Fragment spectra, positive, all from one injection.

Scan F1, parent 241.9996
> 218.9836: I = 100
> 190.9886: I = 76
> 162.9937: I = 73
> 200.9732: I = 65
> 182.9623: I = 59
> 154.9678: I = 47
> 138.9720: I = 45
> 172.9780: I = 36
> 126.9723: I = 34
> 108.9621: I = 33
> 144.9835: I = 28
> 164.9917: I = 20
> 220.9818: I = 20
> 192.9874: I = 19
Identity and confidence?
Likely inorganic or metal-containing ion. Confidence 0.80. Eluted at 0.3 min.

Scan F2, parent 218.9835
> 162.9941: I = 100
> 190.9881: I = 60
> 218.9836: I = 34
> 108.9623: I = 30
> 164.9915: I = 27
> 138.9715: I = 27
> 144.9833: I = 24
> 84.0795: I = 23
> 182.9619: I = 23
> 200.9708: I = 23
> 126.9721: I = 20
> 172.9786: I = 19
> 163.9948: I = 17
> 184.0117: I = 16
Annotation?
Likely inorganic or metal-containing ion. Confidence 0.80. Eluted at 0.3 min.

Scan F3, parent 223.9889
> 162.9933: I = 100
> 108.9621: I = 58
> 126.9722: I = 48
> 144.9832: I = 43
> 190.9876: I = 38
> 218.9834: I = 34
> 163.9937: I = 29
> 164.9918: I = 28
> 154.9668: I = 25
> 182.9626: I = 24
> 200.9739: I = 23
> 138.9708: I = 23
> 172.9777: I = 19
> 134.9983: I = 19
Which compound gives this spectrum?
Likely inorganic or metal-containing ion. Confidence 0.80. Eluted at 0.3 min.

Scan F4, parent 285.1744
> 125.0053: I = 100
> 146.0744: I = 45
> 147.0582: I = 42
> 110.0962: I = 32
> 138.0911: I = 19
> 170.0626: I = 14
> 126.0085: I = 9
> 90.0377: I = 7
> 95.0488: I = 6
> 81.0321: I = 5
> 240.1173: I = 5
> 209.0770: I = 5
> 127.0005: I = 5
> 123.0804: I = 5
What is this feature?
[M+H]+ of C13H24N4OS; best candidate, uncertain: CN=C(NC)NCCSCc1ccc(CN(C)C)o1. Confidence 0.70. Eluted at 0.4 min.
Annotated peaks: 240.1173: C11H18N3OS+ loss of C2H7N; 147.0582: C5H11N2OS+; 146.0744: C5H12N3S+; 138.0911: C8H12NO+; 125.0053: C6H5OS+; 110.0962: C7H12N+; 95.0488: C6H7O+; 90.0377: C3H8NS+
Ranked candidates for C13H24N4OS [M+H]+: CN=C(NC)NCCSCc1ccc(CN(C)C)o1, p=0.70; other, p=0.30

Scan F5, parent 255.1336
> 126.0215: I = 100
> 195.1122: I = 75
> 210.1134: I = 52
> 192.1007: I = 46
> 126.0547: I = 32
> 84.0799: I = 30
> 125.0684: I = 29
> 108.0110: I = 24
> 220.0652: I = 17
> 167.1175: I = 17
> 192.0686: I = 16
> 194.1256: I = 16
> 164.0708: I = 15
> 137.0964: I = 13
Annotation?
Likely formula C12H18N2O4 ([M+H]+, ion C12H19N2O4+). This scan alone may not settle the call. Confidence 0.79. Eluted at 0.4 min.
Annotated peaks: 210.1134: C11H16NO3+ loss of CH3NO; 195.1122: C10H15N2O2+ loss of C2H4O2; 192.1007: C11H14NO2+ loss of CH5NO2; 192.0686: C10H10NO3+ loss of C2H9NO; 167.1175: C9H15N2O+ loss of C3H4O3; 164.0708: C9H10NO2+ loss of C3H9NO2; 137.0964: C9H13O+; 126.0547: C6H8NO2+; 84.0799: C5H10N+
Ranked candidates for C12H18N2O4 [M+H]+: Pyridosine, Cc1cc(=O)c(O)cn1CCCCC(N)C(=O)O, p=0.25; Cc1c(O)c(=O)ccn1CCCCC(N)C(=O)O, p=0.09; other, p=0.66

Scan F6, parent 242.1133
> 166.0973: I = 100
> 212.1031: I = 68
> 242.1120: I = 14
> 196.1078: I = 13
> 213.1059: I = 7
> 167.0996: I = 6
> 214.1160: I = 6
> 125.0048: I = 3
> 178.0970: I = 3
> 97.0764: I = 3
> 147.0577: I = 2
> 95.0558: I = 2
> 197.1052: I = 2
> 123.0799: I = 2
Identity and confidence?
Likely formula C10H15N3O4 ([M+H]+, ion C10H16N3O4+). Confidence 0.74. Eluted at 0.5 min.
Annotated peaks: 242.1120: C10H16N3O4+ precursor; 212.1031: C9H14N3O3+ loss of CH2O; 196.1078: C9H14N3O2+ loss of CH2O2; 166.0973: C8H12N3O+ loss of C2H4O3

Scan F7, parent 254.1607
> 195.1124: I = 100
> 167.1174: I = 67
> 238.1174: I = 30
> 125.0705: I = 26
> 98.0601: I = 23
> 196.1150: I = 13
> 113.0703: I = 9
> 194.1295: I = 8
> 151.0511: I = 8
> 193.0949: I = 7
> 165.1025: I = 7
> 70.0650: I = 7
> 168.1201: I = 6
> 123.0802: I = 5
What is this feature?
[M+H]+ of C11H19N5O2; a weak lead is Verpacamide A, NC(N)=NCCCC1NC(=O)C2CCCN2C1=O or something close to it. This scan alone may not settle the call. Confidence 0.53. Eluted at 0.5 min.
Annotated peaks: 194.1295: C10H16N3O+ loss of CH4N2O; 165.1025: C9H13N2O+ loss of C2H7N3O; 151.0511: C7H7N2O2+; 125.0705: C6H9N2O+; 98.0601: C5H8NO+; 70.0650: C4H8N+
Ranked candidates for C11H19N5O2 [M+H]+: Verpacamide A, NC(N)=NCCCC1NC(=O)C2CCCN2C1=O, p=0.53; other, p=0.47

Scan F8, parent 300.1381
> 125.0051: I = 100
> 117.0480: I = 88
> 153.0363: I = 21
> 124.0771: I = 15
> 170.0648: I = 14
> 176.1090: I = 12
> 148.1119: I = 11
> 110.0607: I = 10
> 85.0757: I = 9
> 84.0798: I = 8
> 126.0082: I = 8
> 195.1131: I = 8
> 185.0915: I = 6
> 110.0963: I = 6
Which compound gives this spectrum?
Formula candidates: C13H22N3O3S+, score 0.09. Fragments with one fitting formula: 85.0757 C4H9N2+, 84.0798 C5H10N+. Eluted at 0.5 min.

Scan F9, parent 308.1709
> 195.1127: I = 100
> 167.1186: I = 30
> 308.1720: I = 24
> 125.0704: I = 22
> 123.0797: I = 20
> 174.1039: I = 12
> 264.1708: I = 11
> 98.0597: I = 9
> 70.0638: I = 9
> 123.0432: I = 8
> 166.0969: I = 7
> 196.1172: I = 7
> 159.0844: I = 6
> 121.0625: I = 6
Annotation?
Tentative composition C14H22N5O3+. This scan alone may not settle the call. Confidence 0.54. Eluted at 0.7 min.
Annotated peaks: 308.1720: C14H22N5O3+ precursor; 195.1127: C10H15N2O2+; 174.1039: C10H12N3+; 167.1186: C9H15N2O+; 166.0969: C8H12N3O+; 121.0625: C3H9N2O3+; 98.0597: C5H8NO+; 70.0638: C4H8N+

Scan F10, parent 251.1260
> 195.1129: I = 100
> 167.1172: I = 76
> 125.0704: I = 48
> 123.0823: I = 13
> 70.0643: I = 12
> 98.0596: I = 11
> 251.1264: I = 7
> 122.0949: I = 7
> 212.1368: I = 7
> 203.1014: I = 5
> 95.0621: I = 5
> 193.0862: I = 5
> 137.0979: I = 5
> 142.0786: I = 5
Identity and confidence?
Formula candidates: C9H19N2O6+, score 0.28. Fragments with one fitting formula: 70.0643 C4H8N+. Eluted at 0.7 min.

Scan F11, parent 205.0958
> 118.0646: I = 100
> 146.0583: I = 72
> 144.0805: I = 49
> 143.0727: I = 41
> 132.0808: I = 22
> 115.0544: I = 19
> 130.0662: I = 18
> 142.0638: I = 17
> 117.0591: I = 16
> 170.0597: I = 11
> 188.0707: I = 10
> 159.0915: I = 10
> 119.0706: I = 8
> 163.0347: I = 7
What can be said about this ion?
Likely Tryptophan, NC(Cc1c[nH]c2ccccc12)C(=O)O (C11H12N2O2, [M+H]+). Class: Indoles and derivatives. Confidence 0.71. Eluted at 1.0 min.
Annotated peaks: 188.0707: C11H10NO2+ loss of NH3; 170.0597: C11H8NO+ loss of H2O + NH3; 159.0915: C10H11N2+ tryptophan immonium; 144.0805: C10H10N+ loss of CH3NO2; 132.0808: C9H10N+ (piece *Cc1c[nH]c2ccccc12); 130.0662: C9H8N+ indolylmethyl (quinolinium); 118.0646: C8H8N+ (piece *c1c[nH]c2ccccc12); 115.0544: C9H7+ loss of C2H6N2O2
Ranked candidates for C11H12N2O2 [M+H]+: Tryptophan, NC(Cc1c[nH]c2ccccc12)C(=O)O, p=0.71; other, p=0.29

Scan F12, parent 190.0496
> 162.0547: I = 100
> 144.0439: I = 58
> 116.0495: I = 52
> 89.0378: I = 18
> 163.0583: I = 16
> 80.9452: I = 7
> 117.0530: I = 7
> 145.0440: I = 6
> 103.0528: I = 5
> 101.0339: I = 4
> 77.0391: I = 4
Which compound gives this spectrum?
Likely Kynurenic acid, O=C(O)c1cc(=O)c2ccccc2[nH]1 (C10H7NO3, [M+H]+). Class: Quinolines and derivatives. Confidence 0.77. Eluted at 1.3 min.
Annotated peaks: 162.0547: C9H8NO2+ loss of CO; 144.0439: C9H6NO+ loss of CH2O2; 116.0495: C8H6N+ loss of C2H2O3; 89.0378: C7H5+
Ranked candidates for C10H7NO3 [M+H]+: Kynurenic acid, O=C(O)c1cc(=O)c2ccccc2[nH]1, p=0.77; 8-hydroxy-2-quinolinecarboxylic acid, O=C(O)c1ccc2cccc(O)c2n1, p=0.05; other, p=0.18

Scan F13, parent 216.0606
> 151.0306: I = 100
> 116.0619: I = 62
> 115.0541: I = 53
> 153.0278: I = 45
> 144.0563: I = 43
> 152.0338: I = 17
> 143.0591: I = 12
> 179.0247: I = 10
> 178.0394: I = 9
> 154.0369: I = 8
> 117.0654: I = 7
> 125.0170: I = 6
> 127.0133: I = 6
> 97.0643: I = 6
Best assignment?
Formula candidates: C11H10N3S+, score 0.81. The first would be C11H9N3S as [M+H]+. If C11H10N3S+: peaks explained: 144.0563 C8H6N3+, 125.0170 C5H5N2S+, 115.0541 C9H7+. Eluted at 1.9 min.

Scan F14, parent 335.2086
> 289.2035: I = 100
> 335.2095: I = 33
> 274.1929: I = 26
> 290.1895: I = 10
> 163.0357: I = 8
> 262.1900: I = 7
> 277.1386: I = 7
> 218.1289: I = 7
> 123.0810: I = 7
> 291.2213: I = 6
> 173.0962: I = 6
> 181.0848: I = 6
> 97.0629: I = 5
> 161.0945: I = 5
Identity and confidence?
Formula candidates: C17H27N4O3+, score 0.53. The first would be C17H26N4O3 as [M+H]+. If C17H27N4O3+: main product ions: 291.2213 C16H27N4O+, 290.1895 C16H24N3O2+, 289.2035 C16H25N4O+, 274.1929 C16H24N3O+, 262.1900 C15H24N3O+, 218.1289 C12H16N3O+, 173.0962 C12H13O+, 161.0945 C6H13N2O3+. Mass differences fit CH2O2 to 289.2035. Eluted at 3.2 min.

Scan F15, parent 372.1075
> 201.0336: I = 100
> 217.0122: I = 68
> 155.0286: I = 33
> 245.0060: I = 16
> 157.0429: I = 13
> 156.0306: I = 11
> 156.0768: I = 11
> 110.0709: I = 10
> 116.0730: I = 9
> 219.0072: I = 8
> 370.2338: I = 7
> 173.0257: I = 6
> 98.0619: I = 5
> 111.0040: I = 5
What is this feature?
Tentative composition C15H22N3O4S2+. Confidence 0.58. Eluted at 3.3 min.
Annotated peaks: 245.0060: C8H9N2O3S2+; 217.0122: C7H9N2O2S2+; 157.0429: C6H9N2OS+; 156.0768: C6H10N3O2+; 155.0286: C6H7N2OS+; 116.0730: C5H10NO2+; 110.0709: C5H8N3+; 98.0619: C5H8NO+

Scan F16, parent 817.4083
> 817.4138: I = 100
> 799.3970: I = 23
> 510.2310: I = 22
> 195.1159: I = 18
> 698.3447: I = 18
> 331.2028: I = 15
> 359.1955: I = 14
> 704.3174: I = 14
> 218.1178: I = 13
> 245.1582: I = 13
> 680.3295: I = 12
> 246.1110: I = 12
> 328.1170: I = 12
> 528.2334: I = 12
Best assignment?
Mass differences fit H2O to 799.3970. Eluted at 3.5 min.

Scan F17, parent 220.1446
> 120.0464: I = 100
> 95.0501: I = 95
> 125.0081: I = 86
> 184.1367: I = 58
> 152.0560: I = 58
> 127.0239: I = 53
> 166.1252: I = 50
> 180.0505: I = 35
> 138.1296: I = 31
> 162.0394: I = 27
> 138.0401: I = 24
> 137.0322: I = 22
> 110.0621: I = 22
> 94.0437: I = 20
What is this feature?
Fragments with one fitting formula: 138.1296 C9H16N+. Eluted at 3.5 min.

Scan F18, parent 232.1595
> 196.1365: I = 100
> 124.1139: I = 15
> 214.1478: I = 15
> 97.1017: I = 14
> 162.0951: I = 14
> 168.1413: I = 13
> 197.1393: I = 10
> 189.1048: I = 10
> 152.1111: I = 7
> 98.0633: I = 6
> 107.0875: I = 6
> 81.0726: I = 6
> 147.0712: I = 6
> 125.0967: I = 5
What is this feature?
Mass differences fit H2O to 214.1478, 2 H2O to 196.1365, CH2O2 + H2O to 168.1413. Fragments with one fitting formula: 124.1139 C8H14N+, 97.1017 C7H13+. Eluted at 3.5 min.

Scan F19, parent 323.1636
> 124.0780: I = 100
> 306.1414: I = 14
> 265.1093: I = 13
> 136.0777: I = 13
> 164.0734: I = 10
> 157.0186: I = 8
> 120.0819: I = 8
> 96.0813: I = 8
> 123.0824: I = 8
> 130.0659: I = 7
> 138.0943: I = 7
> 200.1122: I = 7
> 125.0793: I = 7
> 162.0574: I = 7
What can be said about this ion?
Composition C16H23N2O5+; not identified further. This scan alone may not settle the call. Confidence 0.94. Eluted at 3.5 min.
Annotated peaks: 265.1093: C14H17O5+ loss of C2H6N2; 164.0734: C9H10NO2+; 162.0574: C9H8NO2+; 136.0777: C8H10NO+; 130.0659: C9H8N+; 124.0780: C7H10NO+; 120.0819: C8H10N+; 96.0813: C6H10N+

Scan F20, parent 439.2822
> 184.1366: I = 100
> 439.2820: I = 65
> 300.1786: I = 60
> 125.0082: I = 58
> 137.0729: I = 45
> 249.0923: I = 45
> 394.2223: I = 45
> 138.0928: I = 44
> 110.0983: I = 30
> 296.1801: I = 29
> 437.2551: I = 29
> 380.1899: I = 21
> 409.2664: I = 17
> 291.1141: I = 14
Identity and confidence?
Mass differences fit C2H7N to 394.2223. Fragments with one fitting formula: 110.0983 C7H12N+. Eluted at 3.5 min.

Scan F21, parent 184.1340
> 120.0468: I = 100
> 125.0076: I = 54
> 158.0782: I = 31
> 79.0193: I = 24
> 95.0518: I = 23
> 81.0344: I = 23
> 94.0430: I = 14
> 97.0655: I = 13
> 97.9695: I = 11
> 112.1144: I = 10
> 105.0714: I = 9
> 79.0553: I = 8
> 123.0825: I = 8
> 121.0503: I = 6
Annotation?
Fragments with one fitting formula: 112.1144 C7H14N+, 79.0553 C6H7+. Eluted at 3.6 min.

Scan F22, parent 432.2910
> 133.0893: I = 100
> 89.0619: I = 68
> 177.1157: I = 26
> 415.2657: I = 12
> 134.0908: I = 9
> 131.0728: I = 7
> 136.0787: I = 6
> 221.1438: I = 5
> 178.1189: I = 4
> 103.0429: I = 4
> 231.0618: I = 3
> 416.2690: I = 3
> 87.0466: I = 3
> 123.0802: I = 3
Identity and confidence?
Mass differences fit NH3 to 415.2657. Fragments with one fitting formula: 89.0619 C4H9O2+. Eluted at 3.6 min.

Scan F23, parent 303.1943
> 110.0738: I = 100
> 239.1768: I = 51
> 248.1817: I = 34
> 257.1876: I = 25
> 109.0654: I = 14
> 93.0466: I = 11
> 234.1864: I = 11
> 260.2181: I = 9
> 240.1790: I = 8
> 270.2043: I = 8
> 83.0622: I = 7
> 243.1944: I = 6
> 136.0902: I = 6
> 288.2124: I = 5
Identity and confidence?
Mass differences fit CH2O2 to 257.1876, CH2O2 + H2O to 239.1768. Fragments with one fitting formula: 83.0622 C4H7N2+. Eluted at 3.6 min.

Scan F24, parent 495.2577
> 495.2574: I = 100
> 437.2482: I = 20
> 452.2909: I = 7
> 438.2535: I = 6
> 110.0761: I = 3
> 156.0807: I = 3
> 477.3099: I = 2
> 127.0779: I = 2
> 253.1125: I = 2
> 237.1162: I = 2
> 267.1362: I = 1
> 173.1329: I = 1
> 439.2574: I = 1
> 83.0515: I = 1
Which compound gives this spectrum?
Fragments with one fitting formula: 127.0779 C7H11O2+, 83.0515 C5H7O+. Eluted at 3.7 min.

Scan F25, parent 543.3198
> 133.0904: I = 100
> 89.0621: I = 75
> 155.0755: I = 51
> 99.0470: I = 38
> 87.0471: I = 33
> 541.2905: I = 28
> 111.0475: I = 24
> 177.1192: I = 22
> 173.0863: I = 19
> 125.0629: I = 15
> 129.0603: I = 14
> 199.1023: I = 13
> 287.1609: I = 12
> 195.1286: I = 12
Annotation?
Tentative composition C29H43N4O6+. This ion alone may not settle the call. Confidence 0.75. Eluted at 3.8 min.
Annotated peaks: 287.1609: C13H23N2O5+

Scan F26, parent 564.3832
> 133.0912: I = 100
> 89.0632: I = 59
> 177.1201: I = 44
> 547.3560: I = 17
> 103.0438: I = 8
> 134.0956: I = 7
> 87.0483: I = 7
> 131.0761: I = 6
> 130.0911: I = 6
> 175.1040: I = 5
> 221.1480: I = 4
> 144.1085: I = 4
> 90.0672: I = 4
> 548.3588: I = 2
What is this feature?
Tentative composition C28H54NO10+. This spectrum alone may not be enough to confirm it. Confidence 0.60. Eluted at 3.9 min.
Annotated peaks: 547.3560: C28H51O10+ loss of NH3

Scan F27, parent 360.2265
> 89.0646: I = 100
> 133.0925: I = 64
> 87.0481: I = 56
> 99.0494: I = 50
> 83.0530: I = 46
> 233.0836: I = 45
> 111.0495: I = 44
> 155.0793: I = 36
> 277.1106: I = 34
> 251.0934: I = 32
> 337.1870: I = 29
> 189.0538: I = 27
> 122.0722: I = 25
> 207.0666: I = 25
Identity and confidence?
Tentative composition C20H30N3O3+. This scan alone may not settle the call. Much of the strong signal is not assigned to this ion. Eluted at 4.0 min.

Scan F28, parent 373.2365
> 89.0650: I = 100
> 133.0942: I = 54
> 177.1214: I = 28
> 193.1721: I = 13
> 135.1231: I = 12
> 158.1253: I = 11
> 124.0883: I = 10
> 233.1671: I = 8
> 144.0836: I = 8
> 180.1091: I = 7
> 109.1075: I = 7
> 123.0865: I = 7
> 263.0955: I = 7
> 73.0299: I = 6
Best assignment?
Mass differences fit C6H12O6 to 193.1721. Fragments with one fitting formula: 73.0299 C3H5O2+. Eluted at 4.1 min.

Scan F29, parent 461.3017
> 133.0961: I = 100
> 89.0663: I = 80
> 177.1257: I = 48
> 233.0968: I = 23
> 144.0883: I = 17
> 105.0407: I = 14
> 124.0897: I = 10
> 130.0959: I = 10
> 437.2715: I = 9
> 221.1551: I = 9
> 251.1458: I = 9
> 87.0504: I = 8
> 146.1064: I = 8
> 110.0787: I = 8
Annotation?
Fragments with one fitting formula: 133.0961 C5H13N2O2+. Eluted at 4.2 min.

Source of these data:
Species: Homo sapiens
MS platform: maXis
Preparation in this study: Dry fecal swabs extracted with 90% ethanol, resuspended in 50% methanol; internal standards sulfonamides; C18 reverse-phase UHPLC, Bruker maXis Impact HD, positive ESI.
Material: feces (swab extract)
Extract: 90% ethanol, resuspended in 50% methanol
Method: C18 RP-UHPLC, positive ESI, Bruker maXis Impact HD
Study: feeding study
